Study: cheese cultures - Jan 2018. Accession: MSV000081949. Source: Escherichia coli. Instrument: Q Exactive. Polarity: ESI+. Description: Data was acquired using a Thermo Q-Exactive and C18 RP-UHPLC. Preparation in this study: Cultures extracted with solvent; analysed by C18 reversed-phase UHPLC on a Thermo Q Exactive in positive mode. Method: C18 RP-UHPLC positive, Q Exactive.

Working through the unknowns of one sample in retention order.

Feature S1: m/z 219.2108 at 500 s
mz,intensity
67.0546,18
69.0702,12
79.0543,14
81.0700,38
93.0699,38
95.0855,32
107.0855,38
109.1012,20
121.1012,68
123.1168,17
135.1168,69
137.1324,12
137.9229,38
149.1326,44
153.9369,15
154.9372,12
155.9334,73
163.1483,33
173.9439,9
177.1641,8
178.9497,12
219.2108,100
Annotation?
The ion is C16H27+. (p = 0.99).
Peak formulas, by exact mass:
67.0546: C5H7+
69.0702: C5H9+
79.0543: C6H7+
81.0700: C6H9+
93.0699: C7H9+
95.0855: C7H11+
107.0855: C8H11+
109.1012: C8H13+
121.1012: C9H13+
123.1168: C9H15+
135.1168: C10H15+
137.1324: C10H17+
149.1326: C11H17+
163.1483: C12H19+
177.1641: C13H21+
219.2108: C16H27+ precursor

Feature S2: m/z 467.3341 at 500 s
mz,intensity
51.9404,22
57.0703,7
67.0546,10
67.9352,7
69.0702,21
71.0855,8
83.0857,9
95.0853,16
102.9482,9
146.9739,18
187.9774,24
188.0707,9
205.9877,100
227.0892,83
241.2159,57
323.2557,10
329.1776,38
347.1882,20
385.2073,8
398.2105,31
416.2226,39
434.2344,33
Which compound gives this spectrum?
Small ions: 95.0853 C7H11+, 83.0857 C6H11+, 71.0855 C5H11+, 69.0702 C5H9+, 67.0546 C5H7+, 57.0703 C4H9+. No confident formula. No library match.

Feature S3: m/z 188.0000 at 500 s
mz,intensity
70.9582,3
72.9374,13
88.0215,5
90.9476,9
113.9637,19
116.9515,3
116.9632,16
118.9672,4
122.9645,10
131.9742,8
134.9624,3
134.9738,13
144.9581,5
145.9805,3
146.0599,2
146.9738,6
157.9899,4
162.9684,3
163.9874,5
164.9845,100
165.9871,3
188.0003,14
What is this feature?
Likely inorganic or metal-containing ion. (p = 0.80)
